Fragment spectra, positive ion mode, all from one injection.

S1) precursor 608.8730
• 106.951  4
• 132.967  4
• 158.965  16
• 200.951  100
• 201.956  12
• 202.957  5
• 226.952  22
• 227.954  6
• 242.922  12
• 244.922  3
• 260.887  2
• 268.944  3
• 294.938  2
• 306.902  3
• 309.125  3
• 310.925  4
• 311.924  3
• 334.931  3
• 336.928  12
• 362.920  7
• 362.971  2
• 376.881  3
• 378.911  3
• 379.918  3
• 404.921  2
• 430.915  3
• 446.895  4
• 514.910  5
Likely inorganic or metal-containing ion. RT = 13.2 min

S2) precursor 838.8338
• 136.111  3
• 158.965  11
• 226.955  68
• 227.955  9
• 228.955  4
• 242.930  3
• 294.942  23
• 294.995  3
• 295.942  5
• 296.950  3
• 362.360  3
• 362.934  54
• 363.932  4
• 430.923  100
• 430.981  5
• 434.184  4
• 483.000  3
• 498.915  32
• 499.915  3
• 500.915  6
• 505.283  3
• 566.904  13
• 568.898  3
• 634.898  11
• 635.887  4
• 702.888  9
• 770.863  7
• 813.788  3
Reads as salt cluster ion (C9H8O17F12P2Na7+). A better scan would help confirm this. RT = 13.0 min

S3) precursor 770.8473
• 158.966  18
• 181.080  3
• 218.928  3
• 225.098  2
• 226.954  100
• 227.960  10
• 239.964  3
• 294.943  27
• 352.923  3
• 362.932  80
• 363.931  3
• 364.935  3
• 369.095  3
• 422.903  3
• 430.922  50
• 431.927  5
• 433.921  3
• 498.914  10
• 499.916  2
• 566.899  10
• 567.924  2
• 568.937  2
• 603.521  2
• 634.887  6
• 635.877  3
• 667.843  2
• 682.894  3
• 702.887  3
Reads as salt cluster ion (C11H7O18F6Na10+). RT = 12.9 min

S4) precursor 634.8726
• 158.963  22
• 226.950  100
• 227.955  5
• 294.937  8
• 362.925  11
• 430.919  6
Likely inorganic or metal-containing ion. RT = 12.1 min

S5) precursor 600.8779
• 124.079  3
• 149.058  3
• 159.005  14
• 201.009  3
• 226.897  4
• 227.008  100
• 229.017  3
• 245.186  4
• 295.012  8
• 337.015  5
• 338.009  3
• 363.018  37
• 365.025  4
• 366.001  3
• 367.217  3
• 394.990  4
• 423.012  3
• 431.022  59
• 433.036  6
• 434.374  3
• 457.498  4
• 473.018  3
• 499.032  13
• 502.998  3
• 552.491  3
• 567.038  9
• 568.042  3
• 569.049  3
Likely inorganic or metal-containing ion. A better scan would help confirm this. RT = 13.1 min

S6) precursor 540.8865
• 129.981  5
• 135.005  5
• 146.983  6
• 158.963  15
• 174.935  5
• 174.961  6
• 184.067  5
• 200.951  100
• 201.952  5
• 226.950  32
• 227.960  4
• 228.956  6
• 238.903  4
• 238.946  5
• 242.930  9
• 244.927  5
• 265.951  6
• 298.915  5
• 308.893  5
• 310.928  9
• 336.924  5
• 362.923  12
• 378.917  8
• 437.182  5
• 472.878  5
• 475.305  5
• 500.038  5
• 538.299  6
Likely inorganic or metal-containing ion. A better scan would help confirm this. RT = 13.2 min

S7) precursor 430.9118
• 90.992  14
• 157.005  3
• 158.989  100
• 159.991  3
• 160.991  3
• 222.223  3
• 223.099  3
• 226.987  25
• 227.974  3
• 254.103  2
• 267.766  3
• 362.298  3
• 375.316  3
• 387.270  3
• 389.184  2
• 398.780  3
Reads as salt cluster ion (C6H6O12Na7+). A better scan would help confirm this. RT = 13.0 min

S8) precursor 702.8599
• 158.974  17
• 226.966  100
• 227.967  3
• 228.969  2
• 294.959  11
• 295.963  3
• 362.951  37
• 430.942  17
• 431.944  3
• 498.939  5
Reads as salt cluster ion (C7H14O21P2Na9+). A better scan would help confirm this. RT = 13.0 min

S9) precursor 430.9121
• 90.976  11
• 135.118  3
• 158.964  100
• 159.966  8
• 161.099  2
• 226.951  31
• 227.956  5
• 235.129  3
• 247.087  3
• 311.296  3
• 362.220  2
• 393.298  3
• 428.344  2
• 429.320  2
Likely inorganic or metal-containing ion. RT = 12.5 min

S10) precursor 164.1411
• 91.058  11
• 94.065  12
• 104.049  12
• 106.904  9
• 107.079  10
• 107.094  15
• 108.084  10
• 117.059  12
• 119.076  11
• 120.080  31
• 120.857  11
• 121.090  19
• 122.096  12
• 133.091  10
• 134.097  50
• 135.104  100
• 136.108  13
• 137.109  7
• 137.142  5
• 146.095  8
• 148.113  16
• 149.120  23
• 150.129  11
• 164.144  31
Assigned ions: 148.113 C10H14N+, 134.097 C9H12N+, 120.080 C8H10N+, 94.065 C6H8N+. Likely formula C11H17N ([M+H]+, ion C11H18N+). RT = 12.4 min

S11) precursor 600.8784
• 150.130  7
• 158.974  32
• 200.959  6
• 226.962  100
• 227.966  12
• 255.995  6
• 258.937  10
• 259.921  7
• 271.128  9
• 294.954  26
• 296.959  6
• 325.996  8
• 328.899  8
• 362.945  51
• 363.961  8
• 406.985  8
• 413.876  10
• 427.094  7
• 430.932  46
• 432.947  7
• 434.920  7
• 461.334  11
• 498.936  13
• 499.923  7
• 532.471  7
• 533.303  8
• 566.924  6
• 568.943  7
Likely inorganic or metal-containing ion. A better scan would help confirm this. RT = 12.5 min

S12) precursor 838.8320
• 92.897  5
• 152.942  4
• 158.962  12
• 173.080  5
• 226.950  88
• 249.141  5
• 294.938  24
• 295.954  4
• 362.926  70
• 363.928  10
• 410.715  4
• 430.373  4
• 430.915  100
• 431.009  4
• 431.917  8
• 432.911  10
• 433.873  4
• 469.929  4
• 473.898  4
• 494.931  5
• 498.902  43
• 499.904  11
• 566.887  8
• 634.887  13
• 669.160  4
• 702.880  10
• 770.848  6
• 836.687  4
Reads as salt cluster ion (C12H12O24Na13+). RT = 12.4 min

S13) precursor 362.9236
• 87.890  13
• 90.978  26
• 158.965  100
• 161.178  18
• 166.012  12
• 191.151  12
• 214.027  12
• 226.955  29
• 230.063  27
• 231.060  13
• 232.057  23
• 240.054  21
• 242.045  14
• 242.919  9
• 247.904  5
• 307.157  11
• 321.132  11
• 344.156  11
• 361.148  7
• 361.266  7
Likely inorganic or metal-containing ion. A better scan would help confirm this. RT = 12.4 min

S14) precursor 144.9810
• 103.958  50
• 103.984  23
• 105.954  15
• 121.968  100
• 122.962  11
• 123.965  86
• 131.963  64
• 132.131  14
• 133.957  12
Likely inorganic or metal-containing ion. RT = 12.3 min

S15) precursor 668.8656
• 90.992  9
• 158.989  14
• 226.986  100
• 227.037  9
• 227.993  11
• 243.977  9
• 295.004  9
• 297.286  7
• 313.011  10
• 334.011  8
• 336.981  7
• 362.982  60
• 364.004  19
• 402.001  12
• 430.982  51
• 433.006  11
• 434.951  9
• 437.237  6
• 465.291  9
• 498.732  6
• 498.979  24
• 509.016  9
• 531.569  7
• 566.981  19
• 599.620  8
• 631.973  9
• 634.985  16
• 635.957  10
Likely inorganic or metal-containing ion. A better scan would help confirm this. RT = 12.5 min

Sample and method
Study organism: Scleractinia
MS platform: maXis
Preparation in this study: Scrapings from ARMS units extracted and analysed by LC-MS/MS on a Bruker maXis qTOF.
Setting: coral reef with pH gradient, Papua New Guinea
Method: maXis qTOF LC-MS
Material: ARMS unit scrapings
Project: Papua New Guinea pH gradient ARMS
